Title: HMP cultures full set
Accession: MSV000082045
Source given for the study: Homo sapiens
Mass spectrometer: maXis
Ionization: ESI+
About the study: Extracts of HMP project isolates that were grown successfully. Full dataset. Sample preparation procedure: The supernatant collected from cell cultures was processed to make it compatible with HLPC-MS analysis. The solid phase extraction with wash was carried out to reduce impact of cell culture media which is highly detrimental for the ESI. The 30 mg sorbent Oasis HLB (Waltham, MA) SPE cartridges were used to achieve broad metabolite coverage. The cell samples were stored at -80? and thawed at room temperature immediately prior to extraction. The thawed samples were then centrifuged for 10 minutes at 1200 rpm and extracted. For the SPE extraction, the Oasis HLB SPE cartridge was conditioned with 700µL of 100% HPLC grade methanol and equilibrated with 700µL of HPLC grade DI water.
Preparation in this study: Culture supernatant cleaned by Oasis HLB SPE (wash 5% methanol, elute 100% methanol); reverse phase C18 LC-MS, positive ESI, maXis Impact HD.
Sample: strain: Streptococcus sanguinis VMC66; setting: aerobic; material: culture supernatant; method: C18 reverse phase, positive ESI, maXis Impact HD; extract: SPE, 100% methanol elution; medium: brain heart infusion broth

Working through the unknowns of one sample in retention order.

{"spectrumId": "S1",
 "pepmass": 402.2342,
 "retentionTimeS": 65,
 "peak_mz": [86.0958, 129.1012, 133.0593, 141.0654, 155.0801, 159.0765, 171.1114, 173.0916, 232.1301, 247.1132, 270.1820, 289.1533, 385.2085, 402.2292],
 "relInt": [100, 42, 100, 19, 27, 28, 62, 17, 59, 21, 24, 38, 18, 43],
 "annotation": ["C5H12N+", "C6H13N2O+", "", "C6H9N2O2+", "C7H11N2O2+", "C6H11N2O3+", "C8H15N2O2+", "C7H13N2O3+", "", "", "", "C16H21N2O3+", "C17H29N4O6+", "C17H32N5O6+ precursor"]}
ID: Likely formula C17H31N5O6 ([M+H]+, ion C17H32N5O6+). This scan alone may not settle the call. Confidence 0.91.
Chance of each structure for C17H31N5O6 [M+H]+: CCC(C)C(N)C(=O)NCC(=O)NC(C(=O)NC(CC(N)=O)C(=O)O)C(C)C (in silico) 6%; CC(C)CC(N)C(=O)NCC(=O)NC(C(=O)NC(CC(N)=O)C(=O)O)C(C)C (in silico) 6%; none of these 88%

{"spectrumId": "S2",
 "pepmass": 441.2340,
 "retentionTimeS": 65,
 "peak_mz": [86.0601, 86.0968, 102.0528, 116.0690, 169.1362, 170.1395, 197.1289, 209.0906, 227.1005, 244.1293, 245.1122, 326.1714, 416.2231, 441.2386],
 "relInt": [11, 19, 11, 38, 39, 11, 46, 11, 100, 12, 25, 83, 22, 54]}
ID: Small ions: 86.0968 C5H12N+, 86.0601 C4H8NO+. Commonly read as 86.0968 (leucine or isoleucine immonium), though other structures fit.

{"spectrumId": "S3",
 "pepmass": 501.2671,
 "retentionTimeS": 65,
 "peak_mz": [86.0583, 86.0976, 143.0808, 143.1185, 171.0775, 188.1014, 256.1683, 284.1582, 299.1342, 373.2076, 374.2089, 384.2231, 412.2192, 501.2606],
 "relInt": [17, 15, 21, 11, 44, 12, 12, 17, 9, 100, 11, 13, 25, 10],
 "annotation": ["", "", "C6H11N2O2+", "C7H15N2O+", "C10H9N3+•", "", "C17H22NO+", "", "C12H19N4O5+", "C16H29N4O6+", "", "C17H30N5O5+", "C18H30N5O6+", "C21H37N6O8+ precursor"]}
ID: Likely formula C21H36N6O8 ([M+H]+, ion C21H37N6O8+). Confidence 0.79.

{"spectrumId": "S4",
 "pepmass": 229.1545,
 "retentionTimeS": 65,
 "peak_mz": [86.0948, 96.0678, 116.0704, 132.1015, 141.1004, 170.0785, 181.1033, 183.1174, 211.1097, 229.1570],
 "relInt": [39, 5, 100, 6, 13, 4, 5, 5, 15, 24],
 "annotation": ["", "", "C5H10NO2+", "C6H14NO2+", "", "", "", "", "", ""]}
ID: Likely formula C11H20N2O3 ([M+H]+, ion C11H21N2O3+). Likely class: Carboxylic acids and derivatives. This scan alone may not settle the call. Confidence 0.90.

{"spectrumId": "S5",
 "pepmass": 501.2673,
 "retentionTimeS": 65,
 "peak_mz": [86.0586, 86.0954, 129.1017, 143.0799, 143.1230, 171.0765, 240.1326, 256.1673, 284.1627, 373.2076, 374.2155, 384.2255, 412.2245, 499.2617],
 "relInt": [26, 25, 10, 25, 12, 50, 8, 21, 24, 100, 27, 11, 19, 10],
 "annotation": ["", "C5H12N+", "C6H13N2O+", "", "", "C7H11N2O3+", "C11H18N3O3+", "", "C18H22NO2+", "C16H29N4O6+", "", "", "", ""]}
ID: Likely formula C21H36N6O8 ([M+H]+, ion C21H37N6O8+). Confidence 0.77.

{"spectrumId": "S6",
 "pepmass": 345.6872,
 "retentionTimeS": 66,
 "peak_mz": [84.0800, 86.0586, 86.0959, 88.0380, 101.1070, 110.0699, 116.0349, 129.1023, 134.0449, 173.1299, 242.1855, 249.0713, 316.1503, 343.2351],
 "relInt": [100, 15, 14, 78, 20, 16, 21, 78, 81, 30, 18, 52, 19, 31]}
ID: Small ions: 101.1070 C5H13N2+, 88.0380 C3H6NO2+, 86.0959 C5H12N+, 86.0586 C4H8NO+, 84.0800 C5H10N+. Commonly read as 84.0800 (lysine or pipecolate immonium), though other structures fit.

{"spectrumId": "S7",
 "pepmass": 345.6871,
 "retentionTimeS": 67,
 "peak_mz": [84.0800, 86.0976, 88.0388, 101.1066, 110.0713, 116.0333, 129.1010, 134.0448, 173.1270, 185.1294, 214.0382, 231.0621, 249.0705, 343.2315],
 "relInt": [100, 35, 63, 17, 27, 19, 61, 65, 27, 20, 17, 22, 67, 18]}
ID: Small ions: 116.0333 C4H6NO3+, 101.1066 C5H13N2+, 88.0388 C3H6NO2+, 84.0800 C5H10N+. Commonly read as 84.0800 (lysine or pipecolate immonium), though other structures fit.

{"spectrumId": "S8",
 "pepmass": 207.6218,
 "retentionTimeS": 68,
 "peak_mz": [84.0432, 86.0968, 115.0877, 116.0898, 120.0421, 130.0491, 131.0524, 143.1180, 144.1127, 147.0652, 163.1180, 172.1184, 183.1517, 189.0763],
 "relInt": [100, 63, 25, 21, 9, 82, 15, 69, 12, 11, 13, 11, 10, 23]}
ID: Unassigned.

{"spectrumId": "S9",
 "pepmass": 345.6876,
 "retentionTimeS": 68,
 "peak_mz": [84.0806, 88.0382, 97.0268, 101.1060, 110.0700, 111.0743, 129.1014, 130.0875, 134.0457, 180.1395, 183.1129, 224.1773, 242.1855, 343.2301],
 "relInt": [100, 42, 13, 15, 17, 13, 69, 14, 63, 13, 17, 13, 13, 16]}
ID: Small ions: 101.1060 C5H13N2+, 88.0382 C3H6NO2+, 84.0806 C5H10N+. Commonly read as 84.0806 (lysine or pipecolate immonium), though other structures fit.

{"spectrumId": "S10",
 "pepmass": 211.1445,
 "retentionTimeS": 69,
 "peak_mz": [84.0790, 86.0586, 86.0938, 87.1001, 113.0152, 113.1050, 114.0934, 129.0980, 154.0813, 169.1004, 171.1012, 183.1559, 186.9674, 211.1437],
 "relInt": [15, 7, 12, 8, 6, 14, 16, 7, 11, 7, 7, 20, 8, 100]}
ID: Ion formula probably C11H19N2O2+. Possibly formed in the source.

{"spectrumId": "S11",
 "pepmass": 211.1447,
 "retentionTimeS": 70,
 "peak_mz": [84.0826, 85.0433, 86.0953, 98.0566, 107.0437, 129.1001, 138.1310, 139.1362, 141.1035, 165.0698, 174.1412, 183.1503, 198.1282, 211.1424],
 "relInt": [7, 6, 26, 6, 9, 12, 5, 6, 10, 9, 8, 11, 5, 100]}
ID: Ion formula C11H19N2O2+; adduct and structure open. This scan alone may not settle the call.

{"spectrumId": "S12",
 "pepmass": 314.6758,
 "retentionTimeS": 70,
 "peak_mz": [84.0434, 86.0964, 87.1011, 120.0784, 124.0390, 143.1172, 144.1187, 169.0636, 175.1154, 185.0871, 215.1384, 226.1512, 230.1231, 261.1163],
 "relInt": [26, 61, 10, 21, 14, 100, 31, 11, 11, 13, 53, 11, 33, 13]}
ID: Small ions: 86.0964 C5H12N+. Commonly read as 86.0964 (leucine or isoleucine immonium), though other structures fit.

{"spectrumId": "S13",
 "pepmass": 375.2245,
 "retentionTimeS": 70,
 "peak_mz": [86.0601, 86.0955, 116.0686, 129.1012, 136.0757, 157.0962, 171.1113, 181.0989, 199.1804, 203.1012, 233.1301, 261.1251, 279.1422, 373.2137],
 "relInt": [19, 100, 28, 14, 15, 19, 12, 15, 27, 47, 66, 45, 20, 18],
 "annotation": ["C4H8NO+", "C5H12N+", "", "C6H13N2O+", "C8H10NO+", "C7H13N2O2+", "C8H15N2O2+", "", "C11H23N2O+", "C8H15N2O4+", "", "", "", ""]}
ID: Likely formula C16H30N4O6 ([M+H]+, ion C16H31N4O6+). Likely class: Polypeptides. This scan alone may not settle the call. Confidence 0.93.

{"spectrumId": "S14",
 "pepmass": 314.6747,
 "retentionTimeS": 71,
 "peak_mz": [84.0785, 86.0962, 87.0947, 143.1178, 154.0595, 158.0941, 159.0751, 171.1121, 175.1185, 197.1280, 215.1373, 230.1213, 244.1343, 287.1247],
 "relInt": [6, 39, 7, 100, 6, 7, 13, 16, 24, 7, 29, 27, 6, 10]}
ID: Small ions: 86.0962 C5H12N+. Commonly read as 86.0962 (leucine or isoleucine immonium), though other structures fit.

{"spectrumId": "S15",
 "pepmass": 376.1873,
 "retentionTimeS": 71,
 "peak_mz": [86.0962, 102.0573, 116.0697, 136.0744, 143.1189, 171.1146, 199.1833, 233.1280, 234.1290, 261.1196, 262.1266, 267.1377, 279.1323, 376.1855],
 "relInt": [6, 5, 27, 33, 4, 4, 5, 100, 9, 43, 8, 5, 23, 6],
 "annotation": ["C5H12N+", "", "C5H10NO2+", "C8H10NO+", "", "", "", "C13H17N2O2+", "", "", "", "C18H19O2+", "C14H19N2O4+", "C19H26N3O5+ precursor"]}
ID: [M+H]+ of C19H25N3O5; probably Pro-Tyr-Pro, O=C(NC(Cc1ccc(O)cc1)C(=O)N1CCCC1C(=O)O)C1CCCN1 or a near isomer. Confidence 0.71.
Chance of each structure for C19H25N3O5 [M+H]+: Pro-Tyr-Pro, O=C(NC(Cc1ccc(O)cc1)C(=O)N1CCCC1C(=O)O)C1CCCN1 71%; none of these 29%
